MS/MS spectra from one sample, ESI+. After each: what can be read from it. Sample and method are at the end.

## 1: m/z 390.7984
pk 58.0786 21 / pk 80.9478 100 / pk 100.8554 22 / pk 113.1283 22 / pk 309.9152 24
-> Likely inorganic or metal-containing ion. It comes off at 8.5 min. CE 50.

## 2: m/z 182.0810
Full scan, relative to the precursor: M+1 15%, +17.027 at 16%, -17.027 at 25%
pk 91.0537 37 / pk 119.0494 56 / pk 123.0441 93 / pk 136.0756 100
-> Peaks explained: 136.0756 C8H10NO+, 123.0441 C7H7O2+. Tentatively Tyrosine, NC(Cc1ccc(O)cc1)C(=O)O or a related isomer (C9H11NO3, [M+H]+). It comes off at 8.5 min. CE 50.
Candidates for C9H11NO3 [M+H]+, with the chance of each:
Tyrosine, NC(Cc1ccc(O)cc1)C(=O)O 43%
o-Tyrosine, NC(Cc1ccccc1O)C(=O)O 5%
3-Hydroxyphenylalanine, NC(Cc1cccc(O)c1)C(=O)O 4%
not listed 48%

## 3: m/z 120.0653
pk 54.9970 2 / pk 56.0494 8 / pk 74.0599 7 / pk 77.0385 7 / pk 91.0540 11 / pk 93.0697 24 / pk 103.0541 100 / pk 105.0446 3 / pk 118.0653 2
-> Main product ions: 74.0599 C3H8NO+, 56.0494 C3H6N+. The ion is C4H10NO3+. The spectrum may be mixed. It comes off at 8.5 min. CE 50.

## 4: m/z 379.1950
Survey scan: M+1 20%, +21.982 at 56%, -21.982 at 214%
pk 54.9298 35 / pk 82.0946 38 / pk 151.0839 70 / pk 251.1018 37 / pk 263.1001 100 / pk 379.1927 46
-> Likely formula C16H28N4O5 ([M+Na]+, ion C16H28N4NaO5+). A better scan would help confirm this. It comes off at 8.5 min. CE 50.
Candidates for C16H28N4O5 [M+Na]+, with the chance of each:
PyroGlu-Val-Lys, CC(C)C(NC(=O)C1CCC(=O)N1)C(=O)NC(CCCCN)C(=O)O 19%
CC(C)C1NC(=O)C(CCC(=O)NC(CCCCN)C(=O)O)NC1=O (in silico) 3%
not listed 78%

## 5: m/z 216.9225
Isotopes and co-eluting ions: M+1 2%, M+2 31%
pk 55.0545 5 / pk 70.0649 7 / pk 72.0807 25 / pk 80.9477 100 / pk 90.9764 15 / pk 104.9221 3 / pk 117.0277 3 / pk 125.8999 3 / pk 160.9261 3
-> Probably not a sample metabolite as such: salt cluster ion, C2O2ClF3Na3+. It comes off at 8.5 min. CE 50.

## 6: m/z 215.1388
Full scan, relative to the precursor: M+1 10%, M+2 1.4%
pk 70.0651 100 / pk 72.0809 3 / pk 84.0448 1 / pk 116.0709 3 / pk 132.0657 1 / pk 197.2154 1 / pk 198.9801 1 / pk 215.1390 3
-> Likely H-Pro-Val-OH, CC(C)C(NC(=O)C1CCCN1)C(=O)O or a close isomer (C10H18N2O3, [M+H]+). Likely class: Carboxylic acids and derivatives. It comes off at 8.5 min. CE 50.
Candidates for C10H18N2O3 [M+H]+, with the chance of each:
H-Pro-Val-OH, CC(C)C(NC(=O)C1CCCN1)C(=O)O 78%
not listed 22%

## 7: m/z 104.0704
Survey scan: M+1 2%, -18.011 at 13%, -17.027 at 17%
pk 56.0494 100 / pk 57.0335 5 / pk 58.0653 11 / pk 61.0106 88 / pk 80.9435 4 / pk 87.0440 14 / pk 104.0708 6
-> Main product ions: 87.0440 C4H7O2+, 58.0653 C3H8N+, 57.0335 C3H5O+, 56.0494 C3H6N+. Likely formula C4H9NO2 ([M+H]+, ion C4H10NO2+). It comes off at 8.5 min. CE 50.
Candidates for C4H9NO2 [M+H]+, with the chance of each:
(3-aminooxetan-3-yl)methanol, NC1(CO)COC1 11%
not listed 89%

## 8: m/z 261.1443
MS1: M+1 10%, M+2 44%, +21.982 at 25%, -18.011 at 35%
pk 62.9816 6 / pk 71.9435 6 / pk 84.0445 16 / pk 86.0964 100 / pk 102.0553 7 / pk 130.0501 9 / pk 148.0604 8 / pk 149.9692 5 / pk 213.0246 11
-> Peaks explained: 86.0964 C5H12N+, 84.0445 C4H6NO+. Likely Leu-Glu, CC(C)CC(N)C(=O)NC(CCC(=O)O)C(=O)O or a close isomer (C11H20N2O5, [M+H]+). Likely class: Carboxylic acids and derivatives. It comes off at 8.5 min. CE 50.
Candidates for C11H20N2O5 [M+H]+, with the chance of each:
Leu-Glu, CC(C)CC(N)C(=O)NC(CCC(=O)O)C(=O)O 87%
not listed 13%

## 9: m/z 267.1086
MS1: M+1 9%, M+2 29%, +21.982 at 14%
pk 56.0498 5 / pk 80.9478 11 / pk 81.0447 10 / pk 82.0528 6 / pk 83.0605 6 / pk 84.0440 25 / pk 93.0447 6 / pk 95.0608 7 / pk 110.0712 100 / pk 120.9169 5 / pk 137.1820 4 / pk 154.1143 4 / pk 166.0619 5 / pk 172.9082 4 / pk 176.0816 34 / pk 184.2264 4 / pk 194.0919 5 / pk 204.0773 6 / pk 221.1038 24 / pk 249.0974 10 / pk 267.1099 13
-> Fragment formulas: 176.0816 C9H10N3O+, 110.0712 C5H8N3+. Tentatively O=C1CCC(C(=O)NC(Cc2cnc[nH]2)C(=O)O)N1 or a related isomer (C11H14N4O4, [M+H]+). It comes off at 8.5 min. CE 50.
Candidates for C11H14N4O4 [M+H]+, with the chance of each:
O=C1CCC(C(=O)NC(Cc2cnc[nH]2)C(=O)O)N1 36%
not listed 64%

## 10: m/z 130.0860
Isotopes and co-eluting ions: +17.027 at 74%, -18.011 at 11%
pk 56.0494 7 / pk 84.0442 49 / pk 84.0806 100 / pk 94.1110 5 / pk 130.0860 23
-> Main product ions: 84.0806 C5H10N+, 84.0442 C4H6NO+, 56.0494 C3H6N+. Tentatively Pipecolic acid, O=C(O)C1CCCCN1 (C6H11NO2, [M+H]+). Likely class: Carboxylic acids and derivatives. It comes off at 8.5 min. CE 50.
Candidates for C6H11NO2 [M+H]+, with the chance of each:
Pipecolic acid, O=C(O)C1CCCCN1 70%
not listed 30%

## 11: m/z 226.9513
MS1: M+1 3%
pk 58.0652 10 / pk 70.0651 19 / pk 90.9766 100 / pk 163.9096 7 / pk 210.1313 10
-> Probably not a sample metabolite as such: salt cluster ion, C3H3O6Na4+. A better scan would help confirm this. It comes off at 8.5 min. CE 50.

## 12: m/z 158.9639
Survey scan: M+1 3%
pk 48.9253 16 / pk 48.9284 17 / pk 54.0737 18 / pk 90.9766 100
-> Likely inorganic or metal-containing ion. It comes off at 8.5 min. CE 50.

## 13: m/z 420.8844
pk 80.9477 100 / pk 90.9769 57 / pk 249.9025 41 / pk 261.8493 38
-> Likely inorganic or metal-containing ion. It comes off at 8.5 min. CE 50.

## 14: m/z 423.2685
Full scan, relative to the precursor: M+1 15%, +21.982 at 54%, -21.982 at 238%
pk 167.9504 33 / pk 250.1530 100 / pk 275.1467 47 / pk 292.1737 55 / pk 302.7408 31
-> Likely formula C18H36N6O4 ([M+Na]+, ion C18H36N6NaO4+). Likely class: Polypeptides. A better scan would help confirm this. It comes off at 8.5 min. CE 50.

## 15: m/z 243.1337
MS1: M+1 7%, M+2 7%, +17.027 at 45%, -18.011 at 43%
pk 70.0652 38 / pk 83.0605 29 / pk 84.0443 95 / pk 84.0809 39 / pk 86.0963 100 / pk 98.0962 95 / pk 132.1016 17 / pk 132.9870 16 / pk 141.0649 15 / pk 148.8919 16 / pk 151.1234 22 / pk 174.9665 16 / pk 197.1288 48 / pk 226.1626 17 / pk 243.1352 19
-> Likely formula C11H18N2O4 ([M+H]+, ion C11H19N2O4+). A better scan would help confirm this. It comes off at 8.5 min. CE 50.

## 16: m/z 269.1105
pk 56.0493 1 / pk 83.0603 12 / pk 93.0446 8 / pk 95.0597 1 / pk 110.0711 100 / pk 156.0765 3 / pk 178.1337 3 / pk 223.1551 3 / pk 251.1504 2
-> The ion is C10H18N2NaO5+. Another ion of the same compound would help confirm this. The spectrum may be mixed. It comes off at 8.5 min. CE 50.

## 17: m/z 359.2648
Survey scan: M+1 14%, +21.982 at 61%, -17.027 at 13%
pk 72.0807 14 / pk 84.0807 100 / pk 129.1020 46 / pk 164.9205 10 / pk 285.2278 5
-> Fragments: 285.2278 C14H29N4O2+, 129.1020 C6H13N2O+, 84.0807 C5H10N+, 72.0807 C4H10N+. Ion formula probably C17H35N4O4+. It comes off at 8.5 min. CE 50.

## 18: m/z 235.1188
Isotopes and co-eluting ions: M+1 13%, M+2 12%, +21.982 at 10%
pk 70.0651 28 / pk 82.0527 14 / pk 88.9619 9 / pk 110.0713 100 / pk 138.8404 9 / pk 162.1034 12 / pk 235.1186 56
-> Main product ions: 110.0713 C5H8N3+, 70.0651 C4H8N+. [M+H]+ of C11H14N4O2, probably Cyclo(his-pro), O=C1C(Cc2cnc[nH]2)N=C(O)C2CCCN12. Likely class: Carboxylic acids and derivatives. It comes off at 8.5 min. CE 50.
Candidates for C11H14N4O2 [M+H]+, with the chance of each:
Cyclo(his-pro), O=C1C(Cc2cnc[nH]2)N=C(O)C2CCCN12 84%
not listed 16%

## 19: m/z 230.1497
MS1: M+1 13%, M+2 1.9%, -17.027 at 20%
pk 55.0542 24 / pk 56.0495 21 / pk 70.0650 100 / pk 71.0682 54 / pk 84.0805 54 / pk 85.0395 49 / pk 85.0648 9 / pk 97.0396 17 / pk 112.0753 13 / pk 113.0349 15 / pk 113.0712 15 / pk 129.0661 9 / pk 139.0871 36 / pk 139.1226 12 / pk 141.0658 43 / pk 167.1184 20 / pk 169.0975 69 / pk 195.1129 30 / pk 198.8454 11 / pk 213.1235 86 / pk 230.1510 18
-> Fragments: 213.1235 C10H17N2O3+, 169.0975 C8H13N2O2+, 84.0805 C5H10N+, 70.0650 C4H8N+. Ion formula probably C10H20N3O3+. It comes off at 8.5 min. CE 50.

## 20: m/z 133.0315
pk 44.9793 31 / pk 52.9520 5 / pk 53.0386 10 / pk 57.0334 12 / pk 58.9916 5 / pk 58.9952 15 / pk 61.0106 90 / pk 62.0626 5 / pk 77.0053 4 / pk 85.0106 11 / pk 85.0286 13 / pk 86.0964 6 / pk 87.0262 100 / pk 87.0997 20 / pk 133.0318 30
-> Fragment formulas: 87.0262 C4H7S+, 61.0106 C2H5S+, 44.9793 CHS+. Likely formula C5H8O2S ([M+H]+, ion C5H9O2S+). The spectrum may be mixed. It comes off at 8.5 min. CE 50.
Candidates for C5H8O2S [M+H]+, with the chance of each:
3-methylsulfanyloxolan-2-one, CSC1CCOC1=O 19%
not listed 81%

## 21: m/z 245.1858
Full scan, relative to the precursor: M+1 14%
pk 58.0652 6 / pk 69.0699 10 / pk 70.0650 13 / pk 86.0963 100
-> Peaks explained: 86.0963 C5H12N+, 70.0650 C4H8N+. Tentatively H-Leu-Ile-OH, CCC(C)C(NC(=O)C(N)CC(C)C)C(=O)O or a related isomer (C12H24N2O3, [M+H]+). It comes off at 8.5 min. CE 50.

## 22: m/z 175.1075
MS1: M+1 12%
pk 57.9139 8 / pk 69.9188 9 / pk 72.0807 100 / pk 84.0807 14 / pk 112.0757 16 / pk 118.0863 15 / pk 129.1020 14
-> Assigned ions: 118.0863 C5H12NO2+, 112.0757 C6H10NO+, 72.0807 C4H10N+. Tentatively Gly-Val, CC(C)C(NC(=O)CN)C(=O)O or a related isomer (C7H14N2O3, [M+H]+). Likely class: Carboxylic acids and derivatives. It comes off at 8.5 min. CE 50.
Candidates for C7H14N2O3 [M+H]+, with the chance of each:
Gly-Val, CC(C)C(NC(=O)CN)C(=O)O 56%
Glycylnorvaline, CCCC(NC(=O)CN)C(=O)O 4%
not listed 40%

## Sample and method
Organism or sample type: Escherichia coli
MS platform: Thermo Orbitrap Exploris 240
Run details: strain: clinical isolate; time: 0 h; dose: 4x MIC; material: culture supernatant
Dataset: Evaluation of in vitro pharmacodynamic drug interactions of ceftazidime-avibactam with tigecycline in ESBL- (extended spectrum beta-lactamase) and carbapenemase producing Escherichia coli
